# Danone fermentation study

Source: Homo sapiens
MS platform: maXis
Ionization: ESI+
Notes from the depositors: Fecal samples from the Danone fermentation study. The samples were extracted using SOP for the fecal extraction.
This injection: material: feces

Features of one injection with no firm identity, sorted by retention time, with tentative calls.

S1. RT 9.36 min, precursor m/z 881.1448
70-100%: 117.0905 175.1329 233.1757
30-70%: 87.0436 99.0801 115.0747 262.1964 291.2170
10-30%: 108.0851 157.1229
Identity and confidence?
By mass alone: 99.0801 C6H11O+, 87.0436 C4H7O2+.

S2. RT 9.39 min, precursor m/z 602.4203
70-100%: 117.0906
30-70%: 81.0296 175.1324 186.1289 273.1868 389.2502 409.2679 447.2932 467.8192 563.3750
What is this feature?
No annotation.

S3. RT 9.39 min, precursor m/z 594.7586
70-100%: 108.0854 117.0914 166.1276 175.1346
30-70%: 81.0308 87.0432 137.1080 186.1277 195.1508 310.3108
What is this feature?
By mass alone: 117.0914 C6H13O2+, 87.0432 C4H7O2+.

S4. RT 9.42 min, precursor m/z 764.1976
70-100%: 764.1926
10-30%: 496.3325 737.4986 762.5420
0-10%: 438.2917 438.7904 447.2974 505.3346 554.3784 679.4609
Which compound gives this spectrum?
No confident match or formula.

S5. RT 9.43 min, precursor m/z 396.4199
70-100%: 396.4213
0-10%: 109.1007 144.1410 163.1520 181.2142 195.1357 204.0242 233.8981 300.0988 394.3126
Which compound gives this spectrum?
Tentative composition C26H54NO+. A better scan would help confirm this.

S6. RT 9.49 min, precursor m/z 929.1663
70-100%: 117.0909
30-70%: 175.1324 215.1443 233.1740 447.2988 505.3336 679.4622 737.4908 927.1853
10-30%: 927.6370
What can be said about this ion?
By mass alone: 117.0909 C6H13O2+.

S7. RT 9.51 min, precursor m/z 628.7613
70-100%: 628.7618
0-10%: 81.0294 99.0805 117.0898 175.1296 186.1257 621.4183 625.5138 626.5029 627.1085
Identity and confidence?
Likely inorganic or metal-containing ion. A better scan would help confirm this.

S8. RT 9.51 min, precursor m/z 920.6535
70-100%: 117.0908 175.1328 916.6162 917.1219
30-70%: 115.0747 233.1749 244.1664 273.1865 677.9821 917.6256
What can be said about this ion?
By mass alone: 117.0908 C6H13O2+.

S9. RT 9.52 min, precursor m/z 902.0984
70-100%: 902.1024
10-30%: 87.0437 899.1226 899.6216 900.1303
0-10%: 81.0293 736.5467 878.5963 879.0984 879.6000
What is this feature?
By mass alone: 87.0437 C4H7O2+.

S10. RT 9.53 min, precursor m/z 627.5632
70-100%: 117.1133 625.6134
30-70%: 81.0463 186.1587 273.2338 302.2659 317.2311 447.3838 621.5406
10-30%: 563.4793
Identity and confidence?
By mass alone: 117.1133 C4H13N4+.

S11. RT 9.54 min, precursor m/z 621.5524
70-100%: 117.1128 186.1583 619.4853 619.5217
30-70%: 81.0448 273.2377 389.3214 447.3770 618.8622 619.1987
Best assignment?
By mass alone: 117.1128 C4H13N4+, 81.0448 C4H5N2+.

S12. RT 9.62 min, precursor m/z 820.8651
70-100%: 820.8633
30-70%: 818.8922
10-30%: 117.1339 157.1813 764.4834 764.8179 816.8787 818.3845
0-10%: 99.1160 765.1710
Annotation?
By mass alone: 99.1160 C7H15+.

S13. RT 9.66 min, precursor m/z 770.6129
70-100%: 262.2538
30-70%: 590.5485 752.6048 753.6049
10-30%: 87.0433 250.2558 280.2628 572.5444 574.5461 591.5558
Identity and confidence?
Ion formula C44H84NO9+; adduct and structure open.
Peak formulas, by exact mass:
  752.6048 = C44H82NO8+ (H2O lost)
  590.5485 = C38H72NO3+
  574.5461 = C42H70+•
  280.2628 = C18H34NO+
  87.0433 = C4H7O2+

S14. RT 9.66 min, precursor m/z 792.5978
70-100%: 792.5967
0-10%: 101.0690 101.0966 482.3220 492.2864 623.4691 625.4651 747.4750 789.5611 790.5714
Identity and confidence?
Tentative composition C44H83NNaO9+. Another ion of the same compound would help confirm this.

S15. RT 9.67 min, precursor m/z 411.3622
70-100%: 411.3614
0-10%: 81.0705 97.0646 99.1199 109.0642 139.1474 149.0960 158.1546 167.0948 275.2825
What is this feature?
Tentative composition C29H47O+. A better scan would help confirm this.

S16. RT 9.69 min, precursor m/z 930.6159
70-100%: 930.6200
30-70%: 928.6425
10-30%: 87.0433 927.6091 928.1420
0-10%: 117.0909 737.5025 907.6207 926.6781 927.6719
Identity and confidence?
By mass alone: 117.0909 C6H13O2+, 87.0433 C4H7O2+.

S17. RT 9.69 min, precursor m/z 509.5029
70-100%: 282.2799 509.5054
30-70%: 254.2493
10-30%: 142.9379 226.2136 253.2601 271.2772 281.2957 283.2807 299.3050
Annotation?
Ion formula C32H65N2O2+; adduct and structure open. A better scan would help confirm this.

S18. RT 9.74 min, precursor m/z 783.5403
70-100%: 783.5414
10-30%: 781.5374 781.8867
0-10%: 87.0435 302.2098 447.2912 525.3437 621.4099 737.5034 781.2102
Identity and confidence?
By mass alone: 87.0435 C4H7O2+.

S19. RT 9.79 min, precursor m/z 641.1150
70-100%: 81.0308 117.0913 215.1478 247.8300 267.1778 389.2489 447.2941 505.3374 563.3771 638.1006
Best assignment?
Tentative composition C30H25O16+. A better scan would help confirm this. Some main peaks are unassigned, so the spectrum may be mixed.

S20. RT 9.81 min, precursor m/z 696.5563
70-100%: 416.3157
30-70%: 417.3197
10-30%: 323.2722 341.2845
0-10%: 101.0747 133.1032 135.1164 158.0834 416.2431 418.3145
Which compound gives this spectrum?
Tentative composition C44H74NO5+. A better scan would help confirm this.
Structure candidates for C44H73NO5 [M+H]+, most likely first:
  CCCCCC=CCC=CCCCCCCCC(=O)OC1CCC2(C)C(CCC3C2CCC2(C)C(C(C)CCC(=O)NCC(=O)O)CCC32)C1 17%
  none of these 83%
Peak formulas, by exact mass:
  416.3157 = C26H42NO3+
  341.2845 = C24H37O+
  323.2722 = C24H35+
  135.1164 = C10H15+

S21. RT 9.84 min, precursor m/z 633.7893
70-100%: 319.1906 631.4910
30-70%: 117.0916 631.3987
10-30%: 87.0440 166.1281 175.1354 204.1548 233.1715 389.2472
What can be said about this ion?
By mass alone: 117.0916 C6H13O2+, 87.0440 C4H7O2+.

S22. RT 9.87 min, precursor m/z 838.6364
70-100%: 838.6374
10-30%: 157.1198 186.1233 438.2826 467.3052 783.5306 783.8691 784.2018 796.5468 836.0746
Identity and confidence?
Ion formula C46H89NNaO10+; adduct and structure open. Another ion of the same compound would help confirm this.

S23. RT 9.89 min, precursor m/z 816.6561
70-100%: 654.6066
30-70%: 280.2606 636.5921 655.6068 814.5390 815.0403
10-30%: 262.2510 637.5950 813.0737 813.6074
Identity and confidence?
Ion formula C46H90NO10+; adduct and structure open. A better scan would help confirm this.

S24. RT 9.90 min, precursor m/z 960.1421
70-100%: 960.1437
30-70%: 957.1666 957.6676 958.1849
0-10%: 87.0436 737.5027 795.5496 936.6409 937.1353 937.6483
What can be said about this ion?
By mass alone: 87.0436 C4H7O2+.

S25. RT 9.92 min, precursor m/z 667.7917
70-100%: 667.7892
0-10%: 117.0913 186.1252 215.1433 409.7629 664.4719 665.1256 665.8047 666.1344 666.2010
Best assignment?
Likely inorganic or metal-containing ion. A better scan would help confirm this.

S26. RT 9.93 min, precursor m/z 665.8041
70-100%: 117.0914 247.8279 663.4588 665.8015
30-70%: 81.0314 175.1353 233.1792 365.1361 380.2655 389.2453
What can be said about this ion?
Likely inorganic or metal-containing ion. A better scan would help confirm this.

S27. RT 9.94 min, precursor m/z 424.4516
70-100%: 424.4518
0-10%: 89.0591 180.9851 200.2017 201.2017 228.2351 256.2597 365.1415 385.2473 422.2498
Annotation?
Tentative composition C28H58NO+.

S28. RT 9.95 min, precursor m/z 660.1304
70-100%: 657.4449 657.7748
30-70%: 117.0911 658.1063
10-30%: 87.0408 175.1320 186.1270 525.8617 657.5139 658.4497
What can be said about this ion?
By mass alone: 117.0911 C6H13O2+.

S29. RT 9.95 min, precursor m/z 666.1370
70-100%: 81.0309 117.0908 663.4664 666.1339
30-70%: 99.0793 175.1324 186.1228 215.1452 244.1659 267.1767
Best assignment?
Likely inorganic or metal-containing ion. A better scan would help confirm this.

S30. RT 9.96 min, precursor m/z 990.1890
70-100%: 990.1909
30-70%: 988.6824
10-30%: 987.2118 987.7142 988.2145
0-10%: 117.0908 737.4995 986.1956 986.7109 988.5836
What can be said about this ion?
By mass alone: 117.0908 C6H13O2+.

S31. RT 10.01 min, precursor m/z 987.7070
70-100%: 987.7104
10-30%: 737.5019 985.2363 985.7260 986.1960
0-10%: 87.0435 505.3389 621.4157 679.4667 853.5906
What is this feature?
By mass alone: 87.0435 C4H7O2+.

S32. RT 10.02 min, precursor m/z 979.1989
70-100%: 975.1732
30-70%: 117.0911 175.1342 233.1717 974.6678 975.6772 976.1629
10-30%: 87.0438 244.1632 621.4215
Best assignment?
By mass alone: 117.0911 C6H13O2+, 87.0438 C4H7O2+.

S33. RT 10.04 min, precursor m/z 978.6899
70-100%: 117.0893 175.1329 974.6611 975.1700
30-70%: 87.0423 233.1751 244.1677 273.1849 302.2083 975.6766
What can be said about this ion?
Unassigned.

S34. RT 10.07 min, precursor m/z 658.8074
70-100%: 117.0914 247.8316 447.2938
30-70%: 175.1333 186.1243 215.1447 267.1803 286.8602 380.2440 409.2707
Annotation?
By mass alone: 117.0914 C6H13O2+.
